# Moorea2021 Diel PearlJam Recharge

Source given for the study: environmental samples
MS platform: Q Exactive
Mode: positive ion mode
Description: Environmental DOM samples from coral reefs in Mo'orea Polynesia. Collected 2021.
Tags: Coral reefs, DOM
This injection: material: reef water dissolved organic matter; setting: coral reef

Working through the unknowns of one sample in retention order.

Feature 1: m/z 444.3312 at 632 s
83.0858   0.230 [C6H11+]
89.0599   0.237
93.0700   0.507 [C7H9+]
101.0597   0.320 [C5H9O2+]
129.0548   0.210 [C6H9O3+]
169.1227   0.172 [C10H17O2+]
199.0732   1.000
299.1618   0.928
315.1804   0.234 [C16H27O6+ (C8H19N lost)]
399.2514   0.581
Ion formula C24H46NO6+; adduct and structure open.

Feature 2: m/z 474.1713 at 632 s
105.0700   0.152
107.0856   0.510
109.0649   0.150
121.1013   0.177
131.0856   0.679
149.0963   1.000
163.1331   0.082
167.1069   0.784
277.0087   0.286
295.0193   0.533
By mass alone: 167.1069 C10H15O2+, 163.1331 C8H19O3+, 149.0963 C10H13O+, 131.0856 C10H11+, 121.1013 C9H13+, 109.0649 C7H9O+, 107.0856 C8H11+, 105.0700 C8H9+.

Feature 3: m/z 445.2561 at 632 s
93.0699   0.034 [C7H9+]
171.0053   0.023
185.1152   0.059 [C8H18NaO3+]
189.0161   0.060 [C8H6NaO4+]
199.0727   0.032 [C11H12NaO2+]
229.1801   0.160 [C13H25O3+]
301.1412   0.085 [C16H22NaO4+ (C8H16O2 lost)]
333.1306   0.104 [C16H22NaO6+ (C8H16 lost)]
400.2521   0.025
445.2558   1.000 [C24H38NaO6+ (precursor)]
Likely formula C24H38O6 ([M+Na]+, ion C24H38NaO6+).

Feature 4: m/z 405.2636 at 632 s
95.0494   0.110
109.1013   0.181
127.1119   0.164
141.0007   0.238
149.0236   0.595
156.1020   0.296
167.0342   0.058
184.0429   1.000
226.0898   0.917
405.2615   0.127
Likely formula C24H36O5 ([M+H]+, ion C24H37O5+). Some main peaks are unassigned, so the spectrum may be mixed.

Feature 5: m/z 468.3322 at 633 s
93.0698   0.060 [C7H9+]
95.0855   0.069 [C7H11+]
98.0965   0.060
109.1014   0.145 [C8H13+]
126.0913   0.058
127.1117   0.130 [C8H15O+]
149.0235   1.000 [C8H5O3+]
153.0911   0.062 [C9H13O2+]
163.0756   0.066 [C10H11O2+]
167.0343   0.199 [C8H7O4+]
Ion formula probably C26H46NO6+.

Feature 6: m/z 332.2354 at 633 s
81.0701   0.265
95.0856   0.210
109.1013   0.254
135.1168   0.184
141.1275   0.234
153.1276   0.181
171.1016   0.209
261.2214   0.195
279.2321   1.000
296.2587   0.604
Losses from the precursor: HCl to 296.2587. By mass alone: 153.1276 C10H17O+, 141.1275 C9H17O+, 135.1168 C10H15+, 109.1013 C8H13+, 95.0856 C7H11+, 81.0701 C6H9+.

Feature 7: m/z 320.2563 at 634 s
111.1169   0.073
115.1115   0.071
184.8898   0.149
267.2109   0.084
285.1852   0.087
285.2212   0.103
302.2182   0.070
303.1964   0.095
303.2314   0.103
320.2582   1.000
Ion formula C18H35NNaO2+; adduct and structure open. Another ion of the same compound would help confirm this.

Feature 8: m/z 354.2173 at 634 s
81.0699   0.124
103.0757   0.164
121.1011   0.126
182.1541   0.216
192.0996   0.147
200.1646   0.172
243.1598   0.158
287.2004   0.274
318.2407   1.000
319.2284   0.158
Losses from the precursor: HCl to 318.2407. By mass alone: 121.1011 C9H13+, 103.0757 C5H11O2+, 81.0699 C6H9+.

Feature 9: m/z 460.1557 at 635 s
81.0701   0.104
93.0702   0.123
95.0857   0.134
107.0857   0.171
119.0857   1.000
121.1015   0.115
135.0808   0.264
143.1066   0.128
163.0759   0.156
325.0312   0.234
By mass alone: 143.1066 C8H15O2+, 135.0808 C9H11O+, 121.1015 C9H13+, 119.0857 C9H11+, 107.0857 C8H11+, 95.0857 C7H11+, 93.0702 C7H9+, 81.0701 C6H9+. Ranked ion formulas (unconfirmed): C18H26N3O11+ (86% of fragment height).

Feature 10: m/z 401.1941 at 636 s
81.0702   0.182 [C6H9+]
95.0856   0.147 [C7H11+]
101.0600   0.146 [C5H9O2+]
111.0442   0.315 [C6H7O2+]
129.0547   0.269 [C6H9O3+]
147.0653   0.109 [C6H11O4+]
283.1904   0.274 [C16H27O4+ (C5H3NaO2 lost)]
289.0693   0.164 [C13H14NaO6+ (C8H16 lost)]
312.2978   0.127
401.1921   1.000 [C21H30NaO6+ (precursor)]
Likely formula C21H30O6 ([M+Na]+, ion C21H30NaO6+).

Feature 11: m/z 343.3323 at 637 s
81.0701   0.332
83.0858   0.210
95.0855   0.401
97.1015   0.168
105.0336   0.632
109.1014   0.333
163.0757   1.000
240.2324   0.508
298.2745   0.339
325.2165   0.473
Losses from the precursor: C2H7N to 298.2745. By mass alone: 109.1014 C8H13+, 97.1015 C7H13+, 95.0855 C7H11+, 83.0858 C6H11+, 81.0701 C6H9+. Ranked ion formulas (unconfirmed): C20H43N2O2+ (76% of fragment height).

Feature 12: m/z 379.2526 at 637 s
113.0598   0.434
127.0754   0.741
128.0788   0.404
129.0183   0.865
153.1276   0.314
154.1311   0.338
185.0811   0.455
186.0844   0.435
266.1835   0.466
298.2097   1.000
Ion formula probably C18H36NO7+. What was isolated is the M+1 isotope of that ion.

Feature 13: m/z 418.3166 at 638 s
107.0857   0.147 [C8H11+]
111.0442   0.146 [C6H7O2+]
149.0599   0.533 [C9H9O2+]
151.1120   0.323 [C10H15O+]
159.1172   0.349 [C12H15+]
161.1327   0.252 [C12H17+]
191.1434   1.000 [C13H19O+]
211.0964   0.187 [C11H15O4+]
283.1904   0.292
301.2011   0.159 [C16H29O5+ (C6H15NO lost)]
Ion formula probably C22H44NO6+. Another ion of the same compound would help confirm this.

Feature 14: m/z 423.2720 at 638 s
83.0859   0.095 [C6H11+]
93.0702   0.095 [C7H9+]
95.0856   0.161 [C7H11+]
109.1013   0.173 [C8H13+]
121.1010   0.118 [C9H13+]
123.0807   0.106 [C8H11O+]
125.0959   0.108 [C8H13O+]
127.1118   0.110 [C8H15O+]
149.0236   0.301 [C8H5O3+]
423.2722   1.000 [C22H40NaO6+ (precursor)]
Ion formula probably C22H40NaO6+. Another ion of the same compound would help confirm this.

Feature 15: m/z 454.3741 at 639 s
81.0701   0.228 [C6H9+]
85.1012   0.248 [C6H13+]
89.0599   0.883 [C4H9O2+]
95.0856   0.644 [C7H11+]
123.0805   0.397 [C8H11O+]
133.0862   0.369 [C6H13O3+]
140.1071   0.324
154.1228   1.000 [C9H16NO+]
172.1333   0.839 [C9H18NO2+]
283.1753   0.238 [C12H27O7+ (C11H25N lost)]
Ion formula C23H52NO7+; adduct and structure open. This scan alone may not settle the call.
